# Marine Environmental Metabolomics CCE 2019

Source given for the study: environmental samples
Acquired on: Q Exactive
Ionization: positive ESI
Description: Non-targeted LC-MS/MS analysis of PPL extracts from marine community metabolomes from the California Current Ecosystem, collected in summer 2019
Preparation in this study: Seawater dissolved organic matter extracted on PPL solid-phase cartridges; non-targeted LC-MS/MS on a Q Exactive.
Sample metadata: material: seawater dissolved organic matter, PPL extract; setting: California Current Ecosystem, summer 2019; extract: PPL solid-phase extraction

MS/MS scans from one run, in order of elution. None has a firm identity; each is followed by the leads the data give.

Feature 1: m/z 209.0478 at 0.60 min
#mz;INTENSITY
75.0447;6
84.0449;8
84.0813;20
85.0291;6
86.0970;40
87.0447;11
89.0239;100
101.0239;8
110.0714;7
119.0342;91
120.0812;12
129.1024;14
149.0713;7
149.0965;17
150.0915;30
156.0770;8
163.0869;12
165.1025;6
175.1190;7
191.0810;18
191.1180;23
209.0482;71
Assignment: Fragments with one fitting formula: 120.0812 C8H10N+, 119.0342 C4H7O4+, 110.0714 C5H8N3+, 101.0239 C4H5O3+, 89.0239 C3H5O3+, 87.0447 C4H7O2+, 75.0447 C3H7O2+.

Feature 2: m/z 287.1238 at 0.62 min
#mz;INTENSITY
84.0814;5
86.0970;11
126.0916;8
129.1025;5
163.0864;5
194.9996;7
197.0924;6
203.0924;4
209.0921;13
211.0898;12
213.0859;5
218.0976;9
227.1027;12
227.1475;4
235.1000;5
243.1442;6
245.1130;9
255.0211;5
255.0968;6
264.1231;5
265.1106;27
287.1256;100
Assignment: Tentative composition C12H19N2O6+.
Peak formulas, by exact mass: m/z 84.0814 C5H10N+; m/z 86.0970 C5H12N+; m/z 126.0916 C7H12NO+; m/z 129.1025 C6H13N2O+; m/z 163.0864 C9H11N2O+; m/z 197.0924 C9H13N2O3+; m/z 203.0924 C9H15O5+; m/z 209.0921 C10H13N2O3+; m/z 227.1027 C10H15N2O4+; m/z 245.1130 C10H17N2O5+; m/z 287.1256 C12H19N2O6+ precursor

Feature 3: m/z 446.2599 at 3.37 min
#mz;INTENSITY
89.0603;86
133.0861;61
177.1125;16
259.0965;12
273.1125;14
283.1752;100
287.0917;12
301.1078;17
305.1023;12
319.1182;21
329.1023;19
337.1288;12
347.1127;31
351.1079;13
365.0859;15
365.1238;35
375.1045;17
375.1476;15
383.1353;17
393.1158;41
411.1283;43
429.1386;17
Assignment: Fragments with one fitting formula: 89.0603 C4H9O2+.

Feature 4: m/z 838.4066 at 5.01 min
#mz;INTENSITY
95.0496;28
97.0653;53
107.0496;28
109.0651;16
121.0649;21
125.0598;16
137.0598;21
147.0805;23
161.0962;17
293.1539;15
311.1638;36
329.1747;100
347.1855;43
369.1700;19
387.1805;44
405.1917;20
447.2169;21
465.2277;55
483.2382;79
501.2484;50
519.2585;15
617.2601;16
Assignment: Fragments with one fitting formula: 161.0962 C11H13O+, 147.0805 C10H11O+, 125.0598 C7H9O2+, 121.0649 C8H9O+, 109.0651 C7H9O+, 107.0496 C7H7O+, 97.0653 C6H9O+, 95.0496 C6H7O+.

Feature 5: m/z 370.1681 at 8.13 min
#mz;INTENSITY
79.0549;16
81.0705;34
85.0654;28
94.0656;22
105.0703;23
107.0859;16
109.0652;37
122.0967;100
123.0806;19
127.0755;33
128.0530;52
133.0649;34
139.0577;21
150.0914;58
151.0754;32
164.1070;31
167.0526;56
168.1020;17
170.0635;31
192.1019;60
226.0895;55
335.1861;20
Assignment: C18H28NO5S+; most likely C18H27NO5S as [M+H]+. No structure assigned.
Peak formulas, by exact mass: m/z 79.0549 C6H7+; m/z 81.0705 C6H9+; m/z 85.0654 C5H9O+; m/z 94.0656 C6H8N+; m/z 105.0703 C8H9+; m/z 107.0859 C8H11+; m/z 109.0652 C7H9O+; m/z 122.0967 C8H12N+; m/z 123.0806 C8H11O+; m/z 127.0755 C7H11O2+; m/z 128.0530 C6H10NS+; m/z 133.0649 C9H9O+; m/z 139.0577 C8H11S+; m/z 150.0914 C9H12NO+; m/z 151.0754 C9H11O2+; m/z 164.1070 C10H14NO+; m/z 167.0526 C9H11OS+; m/z 168.1020 C9H14NO2+; m/z 170.0635 C8H12NOS+; m/z 192.1019 C11H14NO2+; m/z 226.0895 C11H16NO2S+

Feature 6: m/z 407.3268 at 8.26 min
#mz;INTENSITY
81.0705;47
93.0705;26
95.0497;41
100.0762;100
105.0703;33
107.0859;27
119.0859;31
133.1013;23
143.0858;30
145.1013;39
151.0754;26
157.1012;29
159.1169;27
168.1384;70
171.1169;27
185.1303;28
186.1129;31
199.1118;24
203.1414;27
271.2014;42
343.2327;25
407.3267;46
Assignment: C24H43N2O3+; most likely C24H42N2O3 as [M+H]+. No structure assigned.
Peak formulas, by exact mass: m/z 81.0705 C6H9+; m/z 93.0705 C7H9+; m/z 95.0497 C6H7O+; m/z 100.0762 C5H10NO+; m/z 105.0703 C8H9+; m/z 107.0859 C8H11+; m/z 119.0859 C9H11+; m/z 143.0858 C11H11+; m/z 151.0754 C9H11O2+; m/z 157.1012 C12H13+; m/z 159.1169 C12H15+; m/z 168.1384 C10H18NO+; m/z 171.1169 C13H15+; m/z 186.1129 C9H16NO3+; m/z 199.1118 C14H15O+; m/z 271.2014 C14H27N2O3+; m/z 407.3267 C24H43N2O3+ precursor

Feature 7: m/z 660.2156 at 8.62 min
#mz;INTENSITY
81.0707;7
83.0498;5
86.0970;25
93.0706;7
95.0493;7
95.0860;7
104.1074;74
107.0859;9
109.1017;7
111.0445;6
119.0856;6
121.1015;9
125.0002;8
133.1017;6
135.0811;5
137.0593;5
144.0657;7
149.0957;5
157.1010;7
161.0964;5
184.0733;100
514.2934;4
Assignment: Fragments with one fitting formula: 144.0657 C6H10NO3+, 121.1015 C9H13+, 119.0856 C9H11+, 111.0445 C6H7O2+, 109.1017 C8H13+, 107.0859 C8H11+, 104.1074 C5H14NO+, 95.0860 C7H11+, 95.0493 C6H7O+, 86.0970 C5H12N+.

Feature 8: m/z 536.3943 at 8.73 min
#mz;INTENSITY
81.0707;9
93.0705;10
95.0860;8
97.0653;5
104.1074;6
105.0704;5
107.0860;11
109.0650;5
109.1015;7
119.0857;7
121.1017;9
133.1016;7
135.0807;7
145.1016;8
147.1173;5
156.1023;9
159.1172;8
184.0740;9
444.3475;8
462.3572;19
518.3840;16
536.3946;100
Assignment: Mass differences fit H2O to 518.3840. Fragments with one fitting formula: 159.1172 C12H15+, 156.1023 C8H14NO2+, 147.1173 C11H15+, 135.0807 C9H11O+, 121.1017 C9H13+, 119.0857 C9H11+, 109.1015 C8H13+, 109.0650 C7H9O+, 107.0860 C8H11+, 105.0704 C8H9+, 104.1074 C5H14NO+, 97.0653 C6H9O+, 95.0860 C7H11+, 93.0705 C7H9+.

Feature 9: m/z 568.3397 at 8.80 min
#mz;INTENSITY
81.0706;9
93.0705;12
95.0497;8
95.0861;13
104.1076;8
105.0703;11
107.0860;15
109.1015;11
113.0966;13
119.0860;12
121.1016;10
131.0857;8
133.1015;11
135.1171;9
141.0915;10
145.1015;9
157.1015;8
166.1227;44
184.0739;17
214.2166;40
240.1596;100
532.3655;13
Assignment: Formula candidates: C30H51NO7P+ (92% of fragment height). The first would be C30H50NO7P as [M+H]+. If C30H51NO7P+: fragment formulas: 240.1596 C13H22NO3+, 214.2166 C13H28NO+, 184.0739 C5H15NO4P+, 166.1227 C10H16NO+, 157.1015 C12H13+, 141.0915 C8H13O2+, 135.1171 C10H15+, 131.0857 C10H11+, 121.1016 C9H13+, 119.0860 C9H11+, 113.0966 C7H13O+, 109.1015 C8H13+, 107.0860 C8H11+, 105.0703 C8H9+, 104.1076 C5H14NO+, 95.0861 C7H11+, 95.0497 C6H7O+, 93.0705 C7H9+, 81.0706 C6H9+.

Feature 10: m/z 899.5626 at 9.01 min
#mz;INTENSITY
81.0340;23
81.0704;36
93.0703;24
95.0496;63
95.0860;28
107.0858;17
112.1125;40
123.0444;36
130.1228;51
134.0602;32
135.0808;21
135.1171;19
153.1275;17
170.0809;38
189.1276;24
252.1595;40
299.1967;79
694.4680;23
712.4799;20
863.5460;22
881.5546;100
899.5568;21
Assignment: Tentative composition C50H79N2O12+.
Peak formulas, by exact mass: m/z 81.0340 C5H5O+; m/z 81.0704 C6H9+; m/z 93.0703 C7H9+; m/z 95.0496 C6H7O+; m/z 95.0860 C7H11+; m/z 107.0858 C8H11+; m/z 112.1125 C7H14N+; m/z 123.0444 C7H7O2+; m/z 130.1228 C7H16NO+; m/z 134.0602 C8H8NO+; m/z 135.0808 C9H11O+; m/z 135.1171 C10H15+; m/z 153.1275 C10H17O+; m/z 170.0809 C8H12NO3+; m/z 189.1276 C13H17O+; m/z 252.1595 C14H22NO3+; m/z 299.1967 C15H27N2O4+; m/z 694.4680 C42H64NO7+; m/z 712.4799 C42H66NO8+; m/z 863.5460 C50H75N2O10+; m/z 881.5546 C50H77N2O11+; m/z 899.5568 C50H79N2O12+ precursor

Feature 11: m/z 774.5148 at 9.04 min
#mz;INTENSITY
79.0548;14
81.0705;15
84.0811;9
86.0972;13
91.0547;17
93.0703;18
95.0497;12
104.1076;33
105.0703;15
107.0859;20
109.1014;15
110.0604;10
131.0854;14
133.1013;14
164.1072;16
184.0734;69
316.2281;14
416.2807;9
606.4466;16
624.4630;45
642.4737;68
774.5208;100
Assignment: Mass differences fit C5H8O4 to 642.4737. Fragments with one fitting formula: 164.1072 C10H14NO+, 131.0854 C10H11+, 110.0604 C6H8NO+, 109.1014 C8H13+, 107.0859 C8H11+, 105.0703 C8H9+, 104.1076 C5H14NO+, 95.0497 C6H7O+, 93.0703 C7H9+, 91.0547 C7H7+, 84.0811 C5H10N+, 81.0705 C6H9+, 79.0548 C6H7+.

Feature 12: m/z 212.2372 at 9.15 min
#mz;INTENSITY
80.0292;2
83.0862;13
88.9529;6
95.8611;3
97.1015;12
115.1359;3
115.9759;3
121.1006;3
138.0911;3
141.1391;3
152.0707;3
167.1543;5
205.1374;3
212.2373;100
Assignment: C14H30N+; most likely C14H29N as [M+H]+. No structure assigned.

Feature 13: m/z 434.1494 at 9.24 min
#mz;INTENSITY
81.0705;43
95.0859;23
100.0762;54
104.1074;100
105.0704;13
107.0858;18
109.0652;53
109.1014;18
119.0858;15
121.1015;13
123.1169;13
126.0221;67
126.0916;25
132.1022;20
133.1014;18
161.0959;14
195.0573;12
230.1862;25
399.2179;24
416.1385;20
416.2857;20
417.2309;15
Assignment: Tentative composition C20H30Cl2NO5+. Another ion of the same compound would help confirm this.
Peak formulas, by exact mass: m/z 81.0705 C6H9+; m/z 95.0859 C7H11+; m/z 100.0762 C5H10NO+; m/z 104.1074 C5H14NO+; m/z 105.0704 C8H9+; m/z 107.0858 C8H11+; m/z 109.0652 C7H9O+; m/z 109.1014 C8H13+; m/z 119.0858 C9H11+; m/z 121.1015 C9H13+; m/z 123.1169 C9H15+; m/z 126.0916 C7H12NO+; m/z 132.1022 C6H14NO2+; m/z 161.0959 C11H13O+; m/z 195.0573 C11H12ClO+

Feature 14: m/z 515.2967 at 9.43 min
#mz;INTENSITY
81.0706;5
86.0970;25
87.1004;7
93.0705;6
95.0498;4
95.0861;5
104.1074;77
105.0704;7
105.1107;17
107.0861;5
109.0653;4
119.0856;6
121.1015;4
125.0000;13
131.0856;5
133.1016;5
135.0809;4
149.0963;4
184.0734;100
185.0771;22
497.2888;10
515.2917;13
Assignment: Fragments with one fitting formula: 119.0856 C9H11+, 105.0704 C8H9+, 104.1074 C5H14NO+, 95.0861 C7H11+, 93.0705 C7H9+, 86.0970 C5H12N+.

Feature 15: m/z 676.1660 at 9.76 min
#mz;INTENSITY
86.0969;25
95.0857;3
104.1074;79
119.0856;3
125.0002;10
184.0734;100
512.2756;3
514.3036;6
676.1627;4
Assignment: Formula candidates: C34H30NO14+ (80% of fragment height). If C34H30NO14+: fragments: 104.1074 C5H14NO+, 86.0969 C5H12N+.
